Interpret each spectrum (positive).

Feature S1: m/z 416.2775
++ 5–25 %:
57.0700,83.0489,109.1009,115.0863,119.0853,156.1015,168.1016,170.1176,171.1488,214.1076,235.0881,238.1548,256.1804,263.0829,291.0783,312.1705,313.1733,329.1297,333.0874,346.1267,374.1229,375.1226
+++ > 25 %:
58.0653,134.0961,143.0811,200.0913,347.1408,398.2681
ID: Ion C25H38NO4+, likely [M+H]+ of C25H37NO4; structure open. Confidence 0.87. RT = 27 s.
Annotated peaks: m/z 57.0700 C4H9+; m/z 58.0653 C3H8N+; m/z 83.0489 C5H7O+; m/z 109.1009 C8H13+; m/z 119.0853 C9H11+; m/z 134.0961 C9H12N+; m/z 156.1015 C8H14NO2+; m/z 168.1016 C9H14NO2+; m/z 170.1176 C9H16NO2+; m/z 200.0913 C9H14NO4+; m/z 214.1076 C10H16NO4+; m/z 312.1705 C20H24O3+•; m/z 398.2681 C25H36NO3+

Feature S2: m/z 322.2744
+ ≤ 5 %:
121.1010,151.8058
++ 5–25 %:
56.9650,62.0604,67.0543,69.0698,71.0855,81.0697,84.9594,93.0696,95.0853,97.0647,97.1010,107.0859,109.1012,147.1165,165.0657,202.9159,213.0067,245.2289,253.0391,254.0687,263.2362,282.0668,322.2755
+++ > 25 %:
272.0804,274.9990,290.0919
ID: By mass alone: 147.1165 C11H15+, 109.1012 C8H13+, 107.0859 C8H11+, 97.1010 C7H13+, 97.0647 C6H9O+, 95.0853 C7H11+, 93.0696 C7H9+, 81.0697 C6H9+, 71.0855 C5H11+, 69.0698 C5H9+, 67.0543 C5H7+, 62.0604 C2H8NO+. No formula scored well. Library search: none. RT = 103 s

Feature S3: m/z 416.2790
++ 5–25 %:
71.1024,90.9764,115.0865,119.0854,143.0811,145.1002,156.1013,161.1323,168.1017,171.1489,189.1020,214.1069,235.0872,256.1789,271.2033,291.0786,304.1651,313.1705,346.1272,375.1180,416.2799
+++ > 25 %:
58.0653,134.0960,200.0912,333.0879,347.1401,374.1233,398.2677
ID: Ion C25H38NO4+, likely [M+H]+ of C25H37NO4; structure open. Confidence 0.86. RT = 103 s.
Annotated peaks: m/z 58.0653 C3H8N+; m/z 119.0854 C9H11+; m/z 134.0960 C9H12N+; m/z 145.1002 C11H13+; m/z 156.1013 C8H14NO2+; m/z 161.1323 C12H17+; m/z 168.1017 C9H14NO2+; m/z 200.0912 C9H14NO4+; m/z 214.1069 C10H16NO4+; m/z 398.2677 C25H36NO3+; m/z 416.2799 C25H38NO4+ (precursor)

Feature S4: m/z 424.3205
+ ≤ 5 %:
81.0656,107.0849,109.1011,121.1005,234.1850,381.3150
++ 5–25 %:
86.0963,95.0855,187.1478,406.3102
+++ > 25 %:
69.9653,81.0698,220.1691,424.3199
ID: Tentative composition C28H42NO2+. Confidence 0.70. RT = 114 s.
Annotated peaks: m/z 81.0698 C6H9+; m/z 86.0963 C5H12N+; m/z 95.0855 C7H11+; m/z 107.0849 C8H11+; m/z 109.1011 C8H13+; m/z 121.1005 C9H13+; m/z 187.1478 C14H19+; m/z 220.1691 C14H22NO+; m/z 234.1850 C15H24NO+; m/z 381.3150 C27H41O+; m/z 406.3102 C28H40NO+; m/z 424.3199 C28H42NO2+ (precursor)

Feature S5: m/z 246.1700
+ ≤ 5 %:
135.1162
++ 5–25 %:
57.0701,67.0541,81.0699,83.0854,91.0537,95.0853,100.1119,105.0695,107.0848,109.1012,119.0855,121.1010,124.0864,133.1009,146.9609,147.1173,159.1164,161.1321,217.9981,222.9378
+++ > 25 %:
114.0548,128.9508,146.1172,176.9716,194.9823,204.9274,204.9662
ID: Tentative composition C12H24NO4+. Some main peaks are unassigned, so the spectrum may be mixed. RT = 185 s

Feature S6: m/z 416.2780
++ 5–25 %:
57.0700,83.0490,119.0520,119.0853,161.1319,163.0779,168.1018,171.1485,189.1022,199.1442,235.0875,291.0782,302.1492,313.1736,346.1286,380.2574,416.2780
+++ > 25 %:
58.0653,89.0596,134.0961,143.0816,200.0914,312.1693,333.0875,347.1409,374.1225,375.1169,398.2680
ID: Ion C25H38NO4+, likely [M+H]+ of C25H37NO4; structure open. Confidence 0.86. RT = 228 s.
Annotated peaks: m/z 57.0700 C4H9+; m/z 58.0653 C3H8N+; m/z 83.0490 C5H7O+; m/z 119.0853 C9H11+; m/z 134.0961 C9H12N+; m/z 161.1319 C12H17+; m/z 168.1018 C9H14NO2+; m/z 200.0914 C9H14NO4+; m/z 380.2574 C25H34NO2+; m/z 398.2680 C25H36NO3+; m/z 416.2780 C25H38NO4+ (precursor)

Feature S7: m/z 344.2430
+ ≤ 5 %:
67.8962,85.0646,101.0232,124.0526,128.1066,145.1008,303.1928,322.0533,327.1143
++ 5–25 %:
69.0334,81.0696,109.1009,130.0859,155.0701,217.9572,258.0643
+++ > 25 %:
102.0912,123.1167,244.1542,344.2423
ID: Ion C18H34NO5+, likely [M+H]+ of C18H33NO5; structure open. Class: Fatty Acyls. This scan alone may not settle the call. Confidence 0.86. RT = 248 s.
Annotated peaks: m/z 69.0334 C4H5O+; m/z 81.0696 C6H9+; m/z 101.0232 C4H5O3+; m/z 102.0912 C5H12NO+; m/z 109.1009 C8H13+; m/z 123.1167 C9H15+; m/z 128.1066 C7H14NO+; m/z 130.0859 C6H12NO2+; m/z 145.1008 C11H13+; m/z 155.0701 C8H11O3+; m/z 244.1542 C12H22NO4+; m/z 344.2423 C18H34NO5+ (precursor)

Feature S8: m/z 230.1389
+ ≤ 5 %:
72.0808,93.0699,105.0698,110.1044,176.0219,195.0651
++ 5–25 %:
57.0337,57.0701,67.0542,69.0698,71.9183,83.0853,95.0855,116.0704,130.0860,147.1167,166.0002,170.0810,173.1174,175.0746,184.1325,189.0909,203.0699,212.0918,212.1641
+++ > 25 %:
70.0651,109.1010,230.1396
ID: Tentative composition C11H20NO4+. This ion alone may not settle the call. Confidence 0.74. RT = 285 s.
Annotated peaks: m/z 57.0337 C3H5O+; m/z 57.0701 C4H9+; m/z 67.0542 C5H7+; m/z 69.0698 C5H9+; m/z 70.0651 C4H8N+; m/z 72.0808 C4H10N+; m/z 83.0853 C6H11+; m/z 93.0699 C7H9+; m/z 95.0855 C7H11+; m/z 105.0698 C8H9+; m/z 109.1010 C8H13+; m/z 116.0704 C5H10NO2+; m/z 130.0860 C6H12NO2+; m/z 170.0810 C8H12NO3+; m/z 173.1174 C9H17O3+; m/z 184.1325 C10H18NO2+; m/z 230.1396 C11H20NO4+ (precursor)

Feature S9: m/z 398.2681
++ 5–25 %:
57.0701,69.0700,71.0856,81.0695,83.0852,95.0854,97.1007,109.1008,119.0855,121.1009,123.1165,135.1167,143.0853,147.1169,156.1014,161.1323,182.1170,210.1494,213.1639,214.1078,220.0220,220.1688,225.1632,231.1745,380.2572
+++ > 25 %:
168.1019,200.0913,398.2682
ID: Tentative composition C25H36NO3+. Confidence 0.59. RT = 308 s.
Candidates, with the chance of each: 0.14 CC1CC(C)C2C(C=CC(C3(C)OC3C)C2C(=O)C2=C(O)C(C(C)C)N(C)C2=O)C1 as [M+H-H2O]+; 0.04 CC=C(C)C1C(C)=CC2C=CCC(C)C2C1C(O)=C1C(=O)C(C(C)C)N(C)C1=O as [M+H]+ (in silico); 0.82 not listed
Annotated peaks: m/z 57.0701 C4H9+; m/z 69.0700 C5H9+; m/z 71.0856 C5H11+; m/z 81.0695 C6H9+; m/z 83.0852 C6H11+; m/z 95.0854 C7H11+; m/z 97.1007 C7H13+; m/z 109.1008 C8H13+; m/z 119.0855 C9H11+; m/z 121.1009 C9H13+; m/z 123.1165 C9H15+; m/z 135.1167 C10H15+; m/z 143.0853 C11H11+; m/z 147.1169 C11H15+; m/z 156.1014 C8H14NO2+; m/z 161.1323 C12H17+; m/z 168.1019 C9H14NO2+; m/z 182.1170 C10H16NO2+; m/z 210.1494 C12H20NO2+; m/z 213.1639 C16H21+; m/z 220.1688 C14H22NO+; m/z 225.1632 C17H21+; m/z 231.1745 C16H23O+; m/z 380.2572 C25H34NO2+; m/z 398.2682 C25H36NO3+ (precursor)

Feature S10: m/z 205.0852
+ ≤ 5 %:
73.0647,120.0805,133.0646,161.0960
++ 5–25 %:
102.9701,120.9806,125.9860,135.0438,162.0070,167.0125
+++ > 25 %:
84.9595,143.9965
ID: Composition C12H13O3+; not identified further. This scan alone may not settle the call. Some main peaks are unassigned, so the spectrum may be mixed. RT = 320 s

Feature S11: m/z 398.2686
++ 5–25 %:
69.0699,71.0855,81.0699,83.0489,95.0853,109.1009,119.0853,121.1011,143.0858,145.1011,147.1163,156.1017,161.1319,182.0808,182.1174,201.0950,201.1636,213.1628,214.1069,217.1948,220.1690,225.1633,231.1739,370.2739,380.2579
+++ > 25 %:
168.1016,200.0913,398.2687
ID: Tentative composition C25H36NO3+. Confidence 0.59. RT = 331 s.
Candidates, with the chance of each: 0.14 CC1CC(C)C2C(C=CC(C3(C)OC3C)C2C(=O)C2=C(O)C(C(C)C)N(C)C2=O)C1 as [M+H-H2O]+; 0.04 CC=C(C)C1C(C)=CC2C=CCC(C)C2C1C(O)=C1C(=O)C(C(C)C)N(C)C1=O as [M+H]+ (in silico); 0.82 not listed
Annotated peaks: m/z 69.0699 C5H9+; m/z 71.0855 C5H11+; m/z 81.0699 C6H9+; m/z 83.0489 C5H7O+; m/z 95.0853 C7H11+; m/z 109.1009 C8H13+; m/z 119.0853 C9H11+; m/z 121.1011 C9H13+; m/z 143.0858 C11H11+; m/z 145.1011 C11H13+; m/z 147.1163 C11H15+; m/z 156.1017 C8H14NO2+; m/z 161.1319 C12H17+; m/z 168.1016 C9H14NO2+; m/z 182.0808 C9H12NO3+; m/z 182.1174 C10H16NO2+; m/z 201.1636 C15H21+; m/z 213.1628 C16H21+; m/z 217.1948 C16H25+; m/z 220.1690 C14H22NO+; m/z 225.1633 C17H21+; m/z 231.1739 C16H23O+; m/z 370.2739 C24H36NO2+; m/z 380.2579 C25H34NO2+; m/z 398.2687 C25H36NO3+ (precursor)

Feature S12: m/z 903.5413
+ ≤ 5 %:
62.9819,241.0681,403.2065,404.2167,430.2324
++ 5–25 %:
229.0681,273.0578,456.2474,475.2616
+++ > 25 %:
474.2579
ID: Tentative composition C48H80NaO14+. Confidence 0.51. RT = 435 s.
Annotated peaks: m/z 229.0681 C8H14NaO6+; m/z 241.0681 C9H14NaO6+; m/z 273.0578 C9H14NaO8+; m/z 474.2579 C25H39NaO7+•

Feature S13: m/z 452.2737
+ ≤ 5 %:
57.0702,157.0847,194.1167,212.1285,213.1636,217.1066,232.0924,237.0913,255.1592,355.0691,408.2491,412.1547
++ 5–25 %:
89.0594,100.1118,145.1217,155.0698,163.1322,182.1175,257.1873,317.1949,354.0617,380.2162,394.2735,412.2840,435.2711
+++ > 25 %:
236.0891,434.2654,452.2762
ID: [M+Na]+ of C26H39NO4; a weak lead is Antibiotic PF 1052, CCC(C)C1C(=O)C(=C(O)C2C3C(C)CC(C)CC3C=CC2C2(C)OC2C)C(=O)N1C or something close to it. Confidence 0.55. RT = 443 s.
Candidates for C26H39NO4 [M+Na]+, with the chance of each: 0.55 Antibiotic PF 1052, CCC(C)C1C(=O)C(=C(O)C2C3C(C)CC(C)CC3C=CC2C2(C)OC2C)C(=O)N1C; 0.06 CC1=CC2CC(C)CC(C)C2C(C(=O)C2=C(O)C(C(C)C)N(C)C2=O)C1C1(C)OC1C; 0.04 C=C(C(C)O)C1C=CC2CC(C)CC(C)C2C1C(O)=C1C(=O)C(C(C)CC)N(C)C1=O; 0.35 not listed
Annotated peaks: m/z 57.0702 C4H9+; m/z 100.1118 C6H14N+; m/z 145.1217 C8H17O2+; m/z 155.0698 C8H11O3+; m/z 157.0847 C8H13O3+; m/z 163.1322 C8H19O3+; m/z 182.1175 C10H16NO2+; m/z 194.1167 C11H16NO2+; m/z 212.1285 C11H18NO3+; m/z 213.1636 C16H21+; m/z 217.1066 C11H16NNaO2+•; m/z 236.0891 C10H15NNaO4+; m/z 255.1592 C14H23O4+; m/z 257.1873 C16H26NaO+; m/z 317.1949 C17H28NNaO3+•; m/z 394.2735 C26H36NO2+; m/z 408.2491 C24H35NNaO3+; m/z 412.2840 C26H38NO3+; m/z 434.2654 C26H37NNaO3+; m/z 452.2762 C26H39NNaO4+ (precursor)

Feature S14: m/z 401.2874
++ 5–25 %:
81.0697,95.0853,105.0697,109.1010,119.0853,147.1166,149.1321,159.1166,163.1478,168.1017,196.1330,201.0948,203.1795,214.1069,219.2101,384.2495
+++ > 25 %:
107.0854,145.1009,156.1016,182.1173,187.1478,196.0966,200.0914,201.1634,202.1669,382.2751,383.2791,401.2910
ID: By mass alone: 163.1478 C12H19+, 159.1166 C12H15+, 156.1016 C8H14NO2+, 149.1321 C11H17+, 147.1166 C11H15+, 145.1009 C11H13+, 119.0853 C9H11+, 109.1010 C8H13+, 107.0854 C8H11+, 105.0697 C8H9+, 95.0853 C7H11+, 81.0697 C6H9+. No formula scored well. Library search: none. RT = 480 s

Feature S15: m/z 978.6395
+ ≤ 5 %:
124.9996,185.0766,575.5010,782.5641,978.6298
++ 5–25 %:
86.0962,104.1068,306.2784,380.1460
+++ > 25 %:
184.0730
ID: By mass alone: 104.1068 C5H14NO+, 86.0962 C5H12N+. No formula scored well. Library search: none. RT = 532 s

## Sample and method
Instrument: Q Exactive
This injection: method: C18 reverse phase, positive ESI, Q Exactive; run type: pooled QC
Study: Chemical and Genetic Fungal Diversity
